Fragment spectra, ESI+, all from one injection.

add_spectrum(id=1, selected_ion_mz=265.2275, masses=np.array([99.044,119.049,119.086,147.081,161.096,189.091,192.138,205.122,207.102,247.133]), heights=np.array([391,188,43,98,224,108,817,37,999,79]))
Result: Tentative composition C16H29N2O+. This spectrum alone may not be enough to confirm it. Some main peaks are unassigned, so the spectrum may be mixed. It comes off at 8.0 min.

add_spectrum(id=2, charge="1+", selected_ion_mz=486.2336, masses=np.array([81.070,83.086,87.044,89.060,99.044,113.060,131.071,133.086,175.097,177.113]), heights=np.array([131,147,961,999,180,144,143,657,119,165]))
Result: Ion C23H36NO10+, likely [M+NH4]+ of C23H32O10; structure open. Estimated probability 0.83. It comes off at 8.1 min.
Annotated peaks: 81.070 C6H9+; 83.086 C6H11+; 87.044 C4H7O2+; 89.060 C4H9O2+; 99.044 C5H7O2+; 113.060 C6H9O2+; 131.071 C6H11O3+; 133.086 C6H13O3+; 175.097 C8H15O4+; 177.113 C8H17O4+

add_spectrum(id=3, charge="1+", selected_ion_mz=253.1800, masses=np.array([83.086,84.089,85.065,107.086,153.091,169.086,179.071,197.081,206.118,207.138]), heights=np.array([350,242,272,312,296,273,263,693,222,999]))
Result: Ion C15H25O3+, likely [M+H]+ of C15H24O3; structure open. Estimated probability 0.80. It comes off at 8.3 min.
Annotated peaks: 83.086 C6H11+ (loss of C9H14O3); 85.065 C5H9O+ (loss of C10H16O2); 107.086 C8H11+ (loss of C7H14O3); 153.091 C9H13O2+ (loss of C6H12O); 169.086 C9H13O3+ (loss of C6H12); 207.138 C13H19O2+ (loss of C2H6O)

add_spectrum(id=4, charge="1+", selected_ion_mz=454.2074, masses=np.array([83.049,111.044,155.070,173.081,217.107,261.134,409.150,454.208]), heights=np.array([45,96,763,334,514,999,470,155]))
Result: Tentative composition C22H32NO9+. Another ion of the same compound would help confirm this. Estimated probability 0.79. It comes off at 8.5 min.
Annotated peaks: 83.049 C5H7O+; 111.044 C6H7O2+; 155.070 C8H11O3+; 173.081 C8H13O4+; 217.107 C10H17O5+; 261.134 C12H21O6+ (loss of C10H11NO3); 409.150 C20H25O9+ (loss of C2H7N); 454.208 C22H32NO9+ precursor

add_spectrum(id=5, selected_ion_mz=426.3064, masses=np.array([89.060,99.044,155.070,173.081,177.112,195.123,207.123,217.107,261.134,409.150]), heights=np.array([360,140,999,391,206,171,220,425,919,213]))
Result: Ion C20H44NO8+, likely [M+NH4]+ of C20H40O8; structure open. A better scan would help confirm this. Estimated probability 0.78. It comes off at 8.6 min.
Annotated peaks: 89.060 C4H9O2+; 99.044 C5H7O2+; 155.070 C8H11O3+; 173.081 C8H13O4+; 177.112 C8H17O4+; 195.123 C8H19O5+; 207.123 C9H19O5+; 217.107 C10H17O5+

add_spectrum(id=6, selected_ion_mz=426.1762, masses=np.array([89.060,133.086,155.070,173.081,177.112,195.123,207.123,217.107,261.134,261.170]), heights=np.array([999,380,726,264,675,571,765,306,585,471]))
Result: Tentatively O=C1CCCCC(=O)OCCOC(=O)c2ccccc2C(=O)OCCOCCO1 or a related isomer (C20H24O9, [M+NH4]+). Class: Carboxylic acids and derivatives. Estimated probability 0.51. It comes off at 8.6 min.
Annotated peaks: 89.060 C4H9O2+; 133.086 C6H13O3+; 155.070 C8H11O3+; 173.081 C8H13O4+; 177.112 C8H17O4+; 195.123 C8H19O5+; 207.123 C9H19O5+; 217.107 C10H17O5+; 261.134 C12H21O6+ (loss of C8H7NO3)
Chance of each structure for C20H24O9 [M+NH4]+: O=C1CCCCC(=O)OCCOC(=O)c2ccccc2C(=O)OCCOCCO1 (0.16); none of these (0.84)

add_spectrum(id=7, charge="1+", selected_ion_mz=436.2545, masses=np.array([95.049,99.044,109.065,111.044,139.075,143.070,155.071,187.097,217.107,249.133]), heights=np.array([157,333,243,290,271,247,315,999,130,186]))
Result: Ion C20H38NO9+, likely [M+NH4]+ of C20H34O9; structure open. Estimated probability 0.77. It comes off at 8.6 min.
Annotated peaks: 95.049 C6H7O+; 99.044 C5H7O2+; 109.065 C7H9O+; 111.044 C6H7O2+; 139.075 C8H11O2+; 143.070 C7H11O3+; 155.071 C8H11O3+; 187.097 C9H15O4+; 217.107 C10H17O5+; 249.133 C11H21O6+ (loss of C9H17NO3)

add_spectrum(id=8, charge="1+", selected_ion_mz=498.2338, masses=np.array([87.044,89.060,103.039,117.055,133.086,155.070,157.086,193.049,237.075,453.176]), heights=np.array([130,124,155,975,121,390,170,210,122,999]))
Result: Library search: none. Tentative formulas, best first: C24H36NO10+, score 0.79. Assuming C24H36NO10+: fragments: 453.176 C22H29O10+, 237.075 C12H13O5+, 193.049 C10H9O4+, 157.086 C8H13O3+, 155.070 C8H11O3+, 133.086 C6H13O3+, 117.055 C5H9O3+, 103.039 C4H7O3+, 89.060 C4H9O2+, 87.044 C4H7O2+. Neutral losses: C2H7N to 453.176. It comes off at 8.6 min.

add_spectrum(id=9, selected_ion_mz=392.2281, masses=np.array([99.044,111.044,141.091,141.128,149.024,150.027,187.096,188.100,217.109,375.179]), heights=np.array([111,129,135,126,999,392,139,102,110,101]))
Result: Tentative composition C18H34NO8+. Estimated probability 0.51. It comes off at 8.7 min.
Annotated peaks: 99.044 C5H7O2+; 111.044 C6H7O2+; 141.091 C8H13O2+; 141.128 C9H17O+; 149.024 C8H5O3+; 187.096 C9H15O4+

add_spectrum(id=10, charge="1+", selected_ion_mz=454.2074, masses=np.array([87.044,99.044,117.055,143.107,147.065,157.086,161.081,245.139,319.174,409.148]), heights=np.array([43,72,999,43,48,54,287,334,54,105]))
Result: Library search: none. Tentative formulas, best first: C22H32NO9+, score 0.70. Assuming C22H32NO9+: fragments: 245.139 C12H21O5+, 161.081 C7H13O4+, 157.086 C8H13O3+, 147.065 C6H11O4+, 143.107 C8H15O2+, 117.055 C5H9O3+, 99.044 C5H7O2+, 87.044 C4H7O2+. It comes off at 8.8 min.

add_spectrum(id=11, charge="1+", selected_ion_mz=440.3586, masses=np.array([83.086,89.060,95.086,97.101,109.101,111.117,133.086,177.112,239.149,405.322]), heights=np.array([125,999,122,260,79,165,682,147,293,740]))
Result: Ion C22H50NO7+, likely [M+NH4]+ of C22H46O7; structure open. Estimated probability 1.00. It comes off at 8.9 min.
Annotated peaks: 83.086 C6H11+; 89.060 C4H9O2+; 95.086 C7H11+; 97.101 C7H13+; 109.101 C8H13+; 111.117 C8H15+; 133.086 C6H13O3+; 177.112 C8H17O4+; 239.149 C10H23O6+; 405.322 C22H45O6+ (loss of H2O + NH3)
Chance of each structure for C22H46O7 [M+NH4]+: CCCCCCCCCCC(O)COCCOCCOCCOCCOCCO (0.30); OCCCCCCCCCCCCOCCOCCOCCOCCOCCO (0.09); none of these (0.61)

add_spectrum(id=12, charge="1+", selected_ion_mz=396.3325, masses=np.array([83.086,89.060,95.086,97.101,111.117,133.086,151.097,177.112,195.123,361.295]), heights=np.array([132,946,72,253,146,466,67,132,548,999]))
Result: Ion C20H46NO6+, likely [M+NH4]+ of C20H42O6; structure open. Estimated probability 0.99. It comes off at 9.0 min.
Annotated peaks: 83.086 C6H11+; 89.060 C4H9O2+; 95.086 C7H11+; 97.101 C7H13+; 111.117 C8H15+; 133.086 C6H13O3+; 151.097 C6H15O4+; 177.112 C8H17O4+; 195.123 C8H19O5+; 361.295 C20H41O5+ (loss of H2O + NH3)
Chance of each structure for C20H42O6 [M+NH4]+: CCCCCCCCCCC(O)COCCOCCOCCOCCO (0.23); OCCCCCCCCCCCCOCCOCCOCCOCCO (0.06); none of these (0.71)

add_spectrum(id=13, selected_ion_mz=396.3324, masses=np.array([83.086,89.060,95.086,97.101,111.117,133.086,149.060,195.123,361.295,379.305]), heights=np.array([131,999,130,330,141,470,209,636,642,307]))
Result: Ion C20H46NO6+, likely [M+NH4]+ of C20H42O6; structure open. Estimated probability 0.97. It comes off at 9.1 min.
Annotated peaks: 83.086 C6H11+; 89.060 C4H9O2+; 95.086 C7H11+; 97.101 C7H13+; 111.117 C8H15+; 133.086 C6H13O3+; 195.123 C8H19O5+; 361.295 C20H41O5+ (loss of H2O + NH3); 379.305 C20H43O6+ (loss of NH3)
Chance of each structure for C20H42O6 [M+NH4]+: CCCCCCCCCCC(O)COCCOCCOCCOCCO (0.23); OCCCCCCCCCCCCOCCOCCOCCOCCO (0.06); none of these (0.71)

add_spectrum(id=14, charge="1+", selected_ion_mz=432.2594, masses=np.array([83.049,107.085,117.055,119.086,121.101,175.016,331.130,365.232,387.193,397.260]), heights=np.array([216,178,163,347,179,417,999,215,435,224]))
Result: Tentative composition C21H38NO8+. Another ion of the same compound would help confirm this. It comes off at 9.6 min.

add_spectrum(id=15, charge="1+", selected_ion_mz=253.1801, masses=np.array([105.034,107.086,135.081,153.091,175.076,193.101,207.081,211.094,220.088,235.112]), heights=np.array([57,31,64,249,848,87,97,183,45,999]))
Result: Composition C15H25O3+; not identified further. A better scan would help confirm this. It comes off at 9.9 min.

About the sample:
Acquired on: Q Exactive
Sample: run type: blank
Data set: Moorea2021 Diel PearlJam Recharge
Tags: Coral reefs, DOM
